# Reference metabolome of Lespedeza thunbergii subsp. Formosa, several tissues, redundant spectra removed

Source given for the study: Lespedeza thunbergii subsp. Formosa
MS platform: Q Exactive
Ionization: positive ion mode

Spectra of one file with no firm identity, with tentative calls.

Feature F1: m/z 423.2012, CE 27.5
strong (>30%): 167.070 [C9H11O3+]
medium (5-30%): 81.071 [C6H9+] 105.070 [C8H9+] 107.050 [C7H7O+] 123.044 [C7H7O2+] 131.049 [C9H7O+] 133.065 [C9H9O+] 161.060 [C10H9O2+] 163.075 [C10H11O2+] 193.086 [C11H13O3+]
weak (<5%): 78.047 79.055 [C6H7+] 91.055 103.055 [C8H7+] 124.052 137.060 151.075 152.047 168.075 181.086 [C10H13O3+] 187.076 355.153
ID: Tentatively 5,5'-Dimethoxysecoisolariciresinol, COc1cc(CC(CO)C(CO)Cc2cc(OC)c(O)c(OC)c2)cc(OC)c1O (C22H30O8, [M+H]+). Class: Dibenzylbutane lignans.
Chance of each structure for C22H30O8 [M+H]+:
5,5'-Dimethoxysecoisolariciresinol, COc1cc(CC(CO)C(CO)Cc2cc(OC)c(O)c(OC)c2)cc(OC)c1O: 0.55
COc1cc(CC(O)C(O)CC(O)CCc2cc(OC)c(O)c(OC)c2)ccc1O: 0.04
other: 0.41

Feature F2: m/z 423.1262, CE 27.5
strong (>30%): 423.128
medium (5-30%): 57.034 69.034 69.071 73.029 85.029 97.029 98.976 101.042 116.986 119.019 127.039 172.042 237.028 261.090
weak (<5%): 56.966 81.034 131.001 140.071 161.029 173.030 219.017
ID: Small ions: 140.071 C7H10NO2+, 127.039 C6H7O3+, 97.029 C5H5O2+, 85.029 C4H5O2+, 81.034 C5H5O+.

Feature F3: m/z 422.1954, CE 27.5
strong (>30%): 83.086 [C6H11+] 116.017 [C4H6NOS+] 158.027 [C6H8NO2S+] 176.038 [C6H10NO3S+] 276.126 [C12H22NO4S+] 293.153 [C12H25N2O4S+]
medium (5-30%): 55.019 [C3H3O+] 55.055 [C4H7+] 84.045 [C4H6NO+] 104.017 [C3H6NOS+] 159.084 [C8H15OS+] 176.110 [C8H18NOS+] 207.102 [C12H15O3+] 333.148 [C14H25N2O5S+]
weak (<5%): 58.996 [C2H3S+] 76.022 86.990 [C3H3OS+] 90.056 137.060 [C8H9O2+] 161.060 163.075 [C10H11O2+] 422.194 [precursor]
ID: Ion C17H32N3O7S+, likely [M+H]+ of C17H31N3O7S; structure open.

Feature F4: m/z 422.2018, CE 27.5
strong (>30%): 73.029 [C3H5O2+] 85.029 [C4H5O2+] 110.097 [C7H12N+] 128.107 [C7H14NO+] 174.076 [C7H12NO4+] 422.203 [precursor]
medium (5-30%): 55.055 [C4H7+] 57.034 [C3H5O+] 61.029 [C2H5O2+] 69.034 [C4H5O+] 69.071 [C5H9+] 83.086 [C6H11+] 93.070 [C7H9+] 97.029 [C5H5O2+] 98.097 [C6H12N+] 108.081 [C7H10N+] 110.060 [C6H8NO+] 111.081 [C7H11O+] 115.039 [C5H7O3+] 127.039 [C6H7O3+] 204.087 [C8H14NO5+] 290.160 [C13H24NO6+]
ID: Best ion formula, uncertain: C18H32NO10+.

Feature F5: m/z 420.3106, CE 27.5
strong (>30%): 147.044 [C9H7O2+] 191.070 [C11H11O3+] 256.263 [C16H34NO+] 420.311 [precursor]
medium (5-30%): 57.071 [C4H9+] 70.066 [C4H8N+] 88.076 [C4H10NO+] 91.055 [C7H7+] 102.092 [C5H12NO+]
weak (<5%): 56.966 67.055 71.086 81.071 93.070 95.086 119.049 119.086 137.059 219.066 257.268 281.106 299.118
ID: Best ion formula, uncertain: C25H42NO4+.

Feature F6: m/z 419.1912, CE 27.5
strong (>30%): 55.019 [C3H3O+] 69.034 [C4H5O+] 71.050 [C4H7O+] 81.071 [C6H9+] 85.029 [C4H5O2+] 87.008 [C3H3O3+] 91.055 [C7H7+] 93.070 [C7H9+] 95.086 [C7H11+] 97.029 [C5H5O2+] 105.070 [C8H9+] 107.086 [C8H11+] 119.086 [C9H11+] 127.039 [C6H7O3+] 135.117 [C10H15+] 137.132 [C10H17+] 153.127 [C10H17O+] 167.070 [C9H11O3+] 177.055 [C10H9O3+] 181.050 [C9H9O4+] 191.070 [C11H11O3+] 209.081 [C11H13O4+]
ID: Ion C19H31O10+, likely [M+H]+ of C19H30O10; structure open.

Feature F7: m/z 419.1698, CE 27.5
strong (>30%): 167.070 [C9H11O3+] 181.050 [C9H9O4+] 191.070 [C11H11O3+] 209.081 [C11H13O4+] 249.112 [C14H17O4+] 287.054 [C15H11O6+] 369.134 [C21H21O6+] 401.160 [C22H25O7+]
medium (5-30%): 55.019 [C3H3O+] 70.073 79.055 [C6H7+] 95.050 [C6H7O+] 107.049 [C7H7O+] 123.044 [C7H7O2+] 131.086 [C10H11+] 159.080 [C11H11O+] 177.055 [C10H9O3+] 183.066 [C9H11O4+] 187.076 [C12H11O2+] 219.102 [C13H15O3+] 389.159 [C21H25O7+] 419.172 [precursor]
ID: Likely syringaresinol, COc1cc(C2OCC3C(c4cc(OC)c(O)c(OC)c4)OCC23)cc(OC)c1O or a close isomer (C22H26O8, [M+H]+).
Chance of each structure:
syringaresinol, COc1cc(C2OCC3C(c4cc(OC)c(O)c(OC)c4)OCC23)cc(OC)c1O as [M+H]+: 0.47
COc1cc2c(c(OC)c1O)OCC1Cc3cc(OC)c(O)c(OC)c3C2C1CO as [M+H]+: 0.04
COc1cc(C2OC(c3cc(OC)c(O)c(OC)c3)C(CO)C2CO)cc(OC)c1O as [M+H-H2O]+: 0.04
other: 0.45

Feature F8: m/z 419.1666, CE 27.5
strong (>30%): 122.027 [C3H8NO2S+] 131.994 153.999 [C3H8NO2S2+] 177.999 [C5H8NO2S2+] 223.020 [C6H11N2O3S2+] 266.175 [C15H24NO3+] 419.166 [precursor]
medium (5-30%): 67.055 [C5H7+] 69.071 [C5H9+] 73.029 [C3H5O2+] 74.007 [C2H4NS+] 76.022 [C2H6NS+] 81.071 [C6H9+] 86.006 [C3H4NS+] 95.086 [C7H11+] 105.001 [C3H5O2S+] 107.994 [C2H6NS2+] 109.102 [C8H13+] 136.973 [C3H5O2S2+] 145.019 195.026 373.161 [C17H29N2O3S2+]
ID: Best ion formula, uncertain: C18H31N2O5S2+.
Chance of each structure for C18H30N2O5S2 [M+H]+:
CCCC1CCCCCCC(O)C(=O)NC2CSSCC(NC2=O)C(=O)O1: 0.32
CCCC1CCCCCC(O)CC(=O)NC2CSSCC(NC2=O)C(=O)O1: 0.09
other: 0.59

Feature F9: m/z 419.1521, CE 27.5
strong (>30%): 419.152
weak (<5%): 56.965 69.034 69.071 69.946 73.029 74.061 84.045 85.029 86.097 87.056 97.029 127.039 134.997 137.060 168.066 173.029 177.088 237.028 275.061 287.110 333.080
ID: Precursor loses C5H8O4 to 287.110. Small ions: 168.066 C8H10NO3+, 127.039 C6H7O3+, 97.029 C5H5O2+, 87.056 C3H7N2O+, 86.097 C5H12N+, 85.029 C4H5O2+, 84.045 C4H6NO+, 74.061 C3H8NO+, 73.029 C3H5O2+, 69.071 C5H9+. Commonly read as 86.097 (leucine or isoleucine immonium), 84.045 (glutamate or glutamine fragment), though other structures fit.

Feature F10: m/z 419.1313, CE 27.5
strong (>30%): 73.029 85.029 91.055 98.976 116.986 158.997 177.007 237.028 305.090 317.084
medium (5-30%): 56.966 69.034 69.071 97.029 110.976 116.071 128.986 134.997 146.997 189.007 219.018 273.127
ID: Small ions: 116.071 C5H10NO2+, 97.029 C5H5O2+, 91.055 C7H7+, 85.029 C4H5O2+, 73.029 C3H5O2+, 69.071 C5H9+. Commonly read as 91.055 (benzyl or tropylium), though other structures fit.

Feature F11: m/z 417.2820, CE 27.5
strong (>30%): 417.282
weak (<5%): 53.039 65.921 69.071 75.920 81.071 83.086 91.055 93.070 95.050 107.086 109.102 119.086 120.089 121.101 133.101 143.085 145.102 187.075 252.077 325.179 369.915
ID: Small ions: 145.102 C11H13+, 133.101 C10H13+, 121.101 C9H13+, 119.086 C9H11+, 109.102 C8H13+, 95.050 C6H7O+, 93.070 C7H9+, 91.055 C7H7+, 83.086 C6H11+, 81.071 C6H9+, 69.071 C5H9+. Commonly read as 91.055 (benzyl or tropylium), though other structures fit.

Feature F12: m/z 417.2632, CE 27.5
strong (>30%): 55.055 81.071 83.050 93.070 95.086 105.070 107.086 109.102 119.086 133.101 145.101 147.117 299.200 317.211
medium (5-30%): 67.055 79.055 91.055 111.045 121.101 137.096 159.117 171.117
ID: Small ions: 171.117 C13H15+, 159.117 C12H15+, 147.117 C11H15+, 145.101 C11H13+, 133.101 C10H13+, 121.101 C9H13+, 119.086 C9H11+, 111.045 C6H7O2+, 109.102 C8H13+, 107.086 C8H11+, 105.070 C8H9+, 95.086 C7H11+, 93.070 C7H9+, 91.055 C7H7+, 83.050 C5H7O+, 81.071 C6H9+. Commonly read as 91.055 (benzyl or tropylium), though other structures fit.

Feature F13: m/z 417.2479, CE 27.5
strong (>30%): 133.101 [C10H13+] 167.070 [C9H11O3+] 181.050 [C9H9O4+]
medium (5-30%): 71.050 [C4H7O+] 79.055 [C6H7+] 81.070 [C6H9+] 84.081 91.055 [C7H7+] 93.070 [C7H9+] 95.086 [C7H11+] 105.070 [C8H9+] 107.086 [C8H11+] 121.101 [C9H13+] 123.044 [C7H7O2+] 125.096 [C8H13O+] 143.107 [C8H15O2+] 145.065 [C10H9O+] 167.143 [C11H19O+] 173.060 [C11H9O2+] 191.070 [C11H11O3+] 219.174 [C15H23O+] 387.144
ID: Ion C21H37O8+, likely [M+H]+ of C21H36O8; structure open.

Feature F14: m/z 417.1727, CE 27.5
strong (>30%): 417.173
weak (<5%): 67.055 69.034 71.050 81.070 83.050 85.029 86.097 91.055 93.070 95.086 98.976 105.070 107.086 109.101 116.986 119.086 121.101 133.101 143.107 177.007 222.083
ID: Small ions: 143.107 C8H15O2+, 133.101 C10H13+, 121.101 C9H13+, 119.086 C9H11+, 109.101 C8H13+, 107.086 C8H11+, 105.070 C8H9+, 95.086 C7H11+, 93.070 C7H9+, 91.055 C7H7+, 86.097 C5H12N+, 85.029 C4H5O2+, 83.050 C5H7O+, 81.070 C6H9+, 71.050 C4H7O+, 69.034 C4H5O+, 67.055 C5H7+. Commonly read as 91.055 (benzyl or tropylium), 86.097 (leucine or isoleucine immonium), though other structures fit.

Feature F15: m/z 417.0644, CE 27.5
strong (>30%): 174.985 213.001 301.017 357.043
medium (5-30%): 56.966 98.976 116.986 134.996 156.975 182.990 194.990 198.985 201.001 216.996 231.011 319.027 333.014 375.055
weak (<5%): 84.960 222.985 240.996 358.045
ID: Formula candidates: C14H18NaO13+ (82% of fragment height). Precursor loses C2H4O2 to 357.043.

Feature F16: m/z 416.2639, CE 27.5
strong (>30%): 236.201 [C15H26NO+] 416.264 [precursor]
medium (5-30%): 55.055 [C4H7+] 69.034 [C4H5O+] 69.071 [C5H9+] 81.071 [C6H9+] 85.029 [C4H5O2+] 93.070 [C7H9+] 95.086 [C7H11+] 105.070 [C8H9+] 107.086 [C8H11+] 109.102 [C8H13+] 110.097 [C7H12N+] 119.086 [C9H11+] 121.101 [C9H13+] 133.101 [C10H13+] 135.117 [C10H15+] 137.096 [C9H13O+] 161.132 [C12H17+] 175.148 [C13H19+] 177.164 [C13H21+] 218.190 [C15H24N+]
ID: Best ion formula, uncertain: C21H38NO7+.
Chance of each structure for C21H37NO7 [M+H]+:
CC1C(OC2OC(CO)C(O)C(O)C2O)C(C)(O)C2CCNCCC=C2C1(C)C: 0.11
other: 0.89

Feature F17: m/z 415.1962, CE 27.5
strong (>30%): 81.034 [C5H5O+] 109.029 [C6H5O2+] 127.039 [C6H7O3+] 187.060 [C8H11O5+]
medium (5-30%): 69.034 [C4H5O+] 71.050 [C4H7O+] 81.071 [C6H9+] 83.050 [C5H7O+] 85.029 [C4H5O2+] 93.070 [C7H9+] 99.045 [C5H7O2+] 105.070 [C8H9+] 107.086 [C8H11+] 119.086 [C9H11+] 121.065 [C8H9O+] 133.101 [C10H13+] 147.117 [C11H15+] 175.111 [C12H15O+] 193.122 [C12H17O2+] 217.123 [C14H17O2+] 235.133 [C14H19O3+] 253.143 [C14H21O4+]
ID: Ion C20H31O9+, likely [M+H]+ of C20H30O9; structure open.

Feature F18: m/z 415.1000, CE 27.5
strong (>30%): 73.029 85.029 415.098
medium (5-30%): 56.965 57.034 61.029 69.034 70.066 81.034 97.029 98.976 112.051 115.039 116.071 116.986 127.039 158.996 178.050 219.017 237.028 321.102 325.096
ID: Small ions: 127.039 C6H7O3+, 116.071 C5H10NO2+, 115.039 C5H7O3+, 112.051 C4H6N3O+, 97.029 C5H5O2+, 85.029 C4H5O2+, 81.034 C5H5O+, 70.066 C4H8N+, 69.034 C4H5O+.

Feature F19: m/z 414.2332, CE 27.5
strong (>30%): 69.034 [C4H5O+] 73.029 [C3H5O2+] 85.029 [C4H5O2+] 97.029 [C5H5O2+] 115.039 [C5H7O3+] 127.039 [C6H7O3+] 145.049 [C6H9O4+] 163.060 [C6H11O5+]
medium (5-30%): 57.034 [C3H5O+] 61.029 [C2H5O2+] 81.034 [C5H5O+] 91.040 [C3H7O3+] 95.050 [C6H7O+] 109.029 [C6H5O2+] 133.049 [C5H9O4+] 150.076 [C5H12NO4+] 241.071
weak (<5%): 87.045 [C4H7O2+] 99.045 [C5H7O2+] 259.082 265.165 [C12H25O6+] 295.102
ID: [M+NH4]+ of C17H32O10; a weak lead is hexyl 6-O-pentopyranosylhexopyranoside, CCCCCCOC1OC(COC2OCC(O)C(O)C2O)C(O)C(O)C1O or something close to it. Class: Fatty Acyls.
Chance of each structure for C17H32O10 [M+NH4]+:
hexyl 6-O-pentopyranosylhexopyranoside, CCCCCCOC1OC(COC2OCC(O)C(O)C2O)C(O)C(O)C1O: 0.61
1-Hexanol arabinosylglucoside, CCCCCCOC1OC(COC2OC(CO)C(O)C2O)C(O)C(O)C1O: 0.03
other: 0.36

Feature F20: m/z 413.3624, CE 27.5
strong (>30%): 55.055 [C4H7+] 57.071 [C4H9+] 69.071 [C5H9+] 81.070 [C6H9+] 83.086 [C6H11+] 413.362 [precursor]
medium (5-30%): 57.034 [C3H5O+] 67.055 [C5H7+] 71.086 [C5H11+] 85.102 [C6H13+] 93.071 [C7H9+] 95.086 [C7H11+] 97.102 [C7H13+] 107.086 [C8H11+] 109.101 [C8H13+] 111.117 [C8H15+] 121.101 [C9H13+] 135.117 [C10H15+] 149.133 [C11H17+] 321.316 [C22H41O+] 367.301 395.352 [C25H47O3+]
ID: The ion is C25H49O4+.

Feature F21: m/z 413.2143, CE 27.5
strong (>30%): 413.214 [precursor]
weak (<5%): 69.034 [C4H5O+] 85.029 [C4H5O2+] 91.055 [C7H7+] 124.076 149.117 [C7H17O3+] 203.052 [C6H12NaO6+]
ID: Best ion formula, uncertain: C19H34NaO8+.
Chance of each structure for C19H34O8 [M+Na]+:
CC1CCC2(O1)C(C)(C)CC(OC1OC(CO)C(O)C(O)C1O)CC2(C)O: 0.22
Rehmaionoside B, CC(O)C=CC1(O)C(C)(C)CCCC1(C)OC1OC(CO)C(O)C(O)C1O: 0.11
CC1CCC2(CC(C)(C)C(OC3OC(CO)C(O)C(O)C3O)CC2(C)O)O1: 0.04
other: 0.63

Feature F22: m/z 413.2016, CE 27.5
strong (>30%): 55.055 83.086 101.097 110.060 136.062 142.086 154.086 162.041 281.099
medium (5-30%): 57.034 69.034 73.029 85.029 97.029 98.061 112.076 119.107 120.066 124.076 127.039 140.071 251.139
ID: Small ions: 162.041 C6H4N5O+, 154.086 C8H12NO2+, 142.086 C7H12NO2+, 140.071 C7H10NO2+, 136.062 C5H6N5+, 127.039 C6H7O3+, 124.076 C7H10NO+, 120.066 C4H10NO3+, 119.107 C6H15O2+, 112.076 C6H10NO+, 110.060 C6H8NO+, 101.097 C6H13O+, 98.061 C5H8NO+, 97.029 C5H5O2+, 85.029 C4H5O2+, 83.086 C6H11+, 69.034 C4H5O+, 57.034 C3H5O+. Commonly read as 136.062 (protonated adenine), though other structures fit.
